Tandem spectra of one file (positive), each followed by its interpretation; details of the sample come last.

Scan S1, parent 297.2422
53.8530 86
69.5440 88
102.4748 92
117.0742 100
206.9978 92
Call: Best ion formula, uncertain: C18H33O3+. A better scan would help confirm this. Much of the strong signal is not assigned to this ion. Elutes at 569 s. Collision energy 30.

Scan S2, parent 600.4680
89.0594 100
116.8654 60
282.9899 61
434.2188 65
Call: [M+NH4]+ of C30H62O10; a weak lead is Polidocanol, CCCCCCCCCCCCOCCOCCOCCOCCOCCOCCOCCOCCOCCO or something close to it. Elutes at 569 s. Collision energy 30.

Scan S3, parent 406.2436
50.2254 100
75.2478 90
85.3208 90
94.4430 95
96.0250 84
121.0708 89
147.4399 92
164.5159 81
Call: Best ion formula, uncertain: C19H36NO8+. A better scan would help confirm this. Much of the strong signal is not assigned to this ion. Elutes at 569 s. Collision energy 30.

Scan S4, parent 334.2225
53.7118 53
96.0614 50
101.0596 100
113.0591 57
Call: Best ion formula, uncertain: C16H32NO6+. (p = 0.86). Elutes at 569 s. Collision energy 30.
Fragment ions: 101.0596 C5H9O2+; 113.0591 C6H9O2+

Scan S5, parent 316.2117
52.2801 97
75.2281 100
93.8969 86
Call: Best ion formula, uncertain: C16H30NO5+. A better scan would help confirm this. Much of the strong signal is not assigned to this ion. Elutes at 570 s. Collision energy 30.

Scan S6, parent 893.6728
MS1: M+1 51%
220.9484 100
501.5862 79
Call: Tentatively the lipid PE 46:6 (C51H90NO8P, [M+NH4]+). A better scan would help confirm this. (p = 0.67). Elutes at 570 s. Collision energy 30.

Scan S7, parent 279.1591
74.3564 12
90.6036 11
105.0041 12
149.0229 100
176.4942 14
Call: C16H23O4+; most likely C16H22O4 as [M+H]+. No structure assigned. A better scan would help confirm this. (p = 0.79). Elutes at 570 s. Collision energy 30.
Fragment ions: 149.0229 C8H5O3+ loss of C8H18O
Candidates for C16H22O4 [M+H]+, with the chance of each: Dibutyl phthalate, CCCCOC(=O)c1ccccc1C(=O)OCCCC, p=0.30; Diisobutyl phthalate, CC(C)COC(=O)c1ccccc1C(=O)OCC(C)C, p=0.10; something else, p=0.60

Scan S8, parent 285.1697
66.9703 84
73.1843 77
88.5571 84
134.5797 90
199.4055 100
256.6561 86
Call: Best ion formula, uncertain: C15H25O5+. This ion alone may not settle the call. Much of the strong signal is not assigned to this ion. Elutes at 570 s. Collision energy 30.

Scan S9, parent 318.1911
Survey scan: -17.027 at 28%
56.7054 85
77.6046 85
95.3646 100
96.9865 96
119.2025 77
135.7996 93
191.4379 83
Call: Composition C15H28NO6+; not identified further. A better scan would help confirm this. Much of the strong signal is not assigned to this ion. Elutes at 571 s. Collision energy 30.

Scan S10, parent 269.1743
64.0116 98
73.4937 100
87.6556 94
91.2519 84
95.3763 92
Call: Best ion formula, uncertain: C15H25O4+. A better scan would help confirm this. Much of the strong signal is not assigned to this ion. The spectrum may be mixed. Elutes at 571 s. Collision energy 30.

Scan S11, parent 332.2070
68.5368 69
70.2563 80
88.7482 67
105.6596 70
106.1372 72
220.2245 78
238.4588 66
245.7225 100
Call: Best ion formula, uncertain: C16H30NO6+. A better scan would help confirm this. Much of the strong signal is not assigned to this ion. Elutes at 571 s. Collision energy 30.

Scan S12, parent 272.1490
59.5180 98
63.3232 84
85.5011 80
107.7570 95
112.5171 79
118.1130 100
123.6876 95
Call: Composition C13H22NO5+; not identified further. A better scan would help confirm this. Much of the strong signal is not assigned to this ion. Elutes at 571 s. Collision energy 30.

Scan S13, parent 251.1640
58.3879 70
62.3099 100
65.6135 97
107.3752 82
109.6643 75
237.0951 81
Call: Best ion formula, uncertain: C15H23O3+. A better scan would help confirm this. Much of the strong signal is not assigned to this ion. Elutes at 571 s. Collision energy 30.

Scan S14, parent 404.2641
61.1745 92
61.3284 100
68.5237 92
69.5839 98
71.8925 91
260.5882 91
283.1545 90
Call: Best ion formula, uncertain: C20H38NO7+. A better scan would help confirm this. Much of the strong signal is not assigned to this ion. Elutes at 572 s. Collision energy 30.

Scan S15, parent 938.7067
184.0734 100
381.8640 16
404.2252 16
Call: Best ion formula, uncertain: C50H101NO12P+. A better scan would help confirm this. (p = 0.70). Elutes at 572 s. Collision energy 30.
Fragment ions: 184.0734 C5H15NO4P+

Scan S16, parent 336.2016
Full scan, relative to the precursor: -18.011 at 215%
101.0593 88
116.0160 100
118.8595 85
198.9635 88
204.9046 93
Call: Best ion formula, uncertain: C15H30NO7+. This ion alone may not settle the call. Much of the strong signal is not assigned to this ion. Elutes at 572 s. Collision energy 30.

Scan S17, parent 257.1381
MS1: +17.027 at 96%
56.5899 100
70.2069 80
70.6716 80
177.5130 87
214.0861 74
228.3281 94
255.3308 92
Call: Best ion formula, uncertain: C13H21O5+. This ion alone may not settle the call. Much of the strong signal is not assigned to this ion. Elutes at 572 s. Collision energy 30.

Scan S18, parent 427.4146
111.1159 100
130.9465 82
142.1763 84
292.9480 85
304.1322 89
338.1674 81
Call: Best ion formula, uncertain: C27H55O3+. A better scan would help confirm this. Much of the strong signal is not assigned to this ion. Elutes at 573 s. Collision energy 30.

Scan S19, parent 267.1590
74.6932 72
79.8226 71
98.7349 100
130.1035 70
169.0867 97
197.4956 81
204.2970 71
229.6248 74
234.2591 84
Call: Best ion formula, uncertain: C15H23O4+. A better scan would help confirm this. Much of the strong signal is not assigned to this ion. Elutes at 573 s. Collision energy 30.

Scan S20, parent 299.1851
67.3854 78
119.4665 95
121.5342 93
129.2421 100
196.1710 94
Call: Best ion formula, uncertain: C16H27O5+. This ion alone may not settle the call. Much of the strong signal is not assigned to this ion. Elutes at 573 s. Collision energy 30.

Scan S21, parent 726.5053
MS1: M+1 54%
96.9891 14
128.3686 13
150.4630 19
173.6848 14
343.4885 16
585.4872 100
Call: Composition C40H73NO8P+; not identified further. A better scan would help confirm this. (p = 0.98). Elutes at 573 s. Collision energy 30.
Fragment ions: 585.4872 C38H65O4+ loss of C2H8NO4P

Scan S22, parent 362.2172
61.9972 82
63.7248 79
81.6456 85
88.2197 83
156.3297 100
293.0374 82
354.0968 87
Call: Best ion formula, uncertain: C17H32NO7+. A better scan would help confirm this. Much of the strong signal is not assigned to this ion. Elutes at 573 s. Collision energy 30.

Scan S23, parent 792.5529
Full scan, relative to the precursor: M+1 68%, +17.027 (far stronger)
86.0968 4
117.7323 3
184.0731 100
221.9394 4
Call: C45H79NO8P+; most likely C45H78NO8P as [M+H]+. No structure assigned. (p = 0.83). Elutes at 574 s. Collision energy 30.
Fragment ions: 86.0968 C5H12N+; 184.0731 C5H15NO4P+

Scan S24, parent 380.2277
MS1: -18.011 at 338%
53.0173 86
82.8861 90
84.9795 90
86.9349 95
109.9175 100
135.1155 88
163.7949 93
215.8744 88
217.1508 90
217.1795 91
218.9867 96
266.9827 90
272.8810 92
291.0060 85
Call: Best ion formula, uncertain: C17H34NO8+. This ion alone may not settle the call. Much of the strong signal is not assigned to this ion. Elutes at 574 s. Collision energy 30.

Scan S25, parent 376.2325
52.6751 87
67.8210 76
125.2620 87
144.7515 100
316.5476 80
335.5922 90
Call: Best ion formula, uncertain: C18H34NO7+. A better scan would help confirm this. Much of the strong signal is not assigned to this ion. Elutes at 574 s. Collision energy 30.

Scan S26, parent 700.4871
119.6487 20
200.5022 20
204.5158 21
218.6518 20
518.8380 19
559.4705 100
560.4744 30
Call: Best ion formula, uncertain: C36H72NNaO8P+. A better scan would help confirm this. Elutes at 574 s. Collision energy 30.

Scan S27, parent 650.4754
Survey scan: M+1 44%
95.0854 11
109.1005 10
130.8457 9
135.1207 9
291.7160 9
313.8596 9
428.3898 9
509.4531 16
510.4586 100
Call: Composition C34H69NO8P+; not identified further. A better scan would help confirm this. Elutes at 575 s. Collision energy 30.

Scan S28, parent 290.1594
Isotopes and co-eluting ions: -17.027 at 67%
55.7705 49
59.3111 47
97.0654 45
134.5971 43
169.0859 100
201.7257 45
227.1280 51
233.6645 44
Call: Best ion formula, uncertain: C13H24NO6+. Much of the strong signal is not assigned to this ion. Elutes at 575 s. Collision energy 30.

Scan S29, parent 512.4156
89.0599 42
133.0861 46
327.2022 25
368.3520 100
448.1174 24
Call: Best ion formula, uncertain: C26H58NO8+. (p = 0.71) The spectrum may be mixed. Elutes at 575 s. Collision energy 30.
Fragment ions: 89.0599 C4H9O2+; 133.0861 C6H13O3+; 368.3520 C23H46NO2+ loss of C3H12O6

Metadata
Organism or sample type: Caenorhabditis elegans
Mass spectrometer: Thermo Orbitrap ID-X Tribrid
This injection: genotype: wild type; method: positive mode lipidomics, C18; material: whole worms (day 1 adults); time: day 1 adult; medium: NGM plates with OP50, 51 mM NaCl; chromatography: Reversed phase; Thermo Accucore Vanquish C18+ UHPLC (100 x 2.1mm, 1.5um)
Study: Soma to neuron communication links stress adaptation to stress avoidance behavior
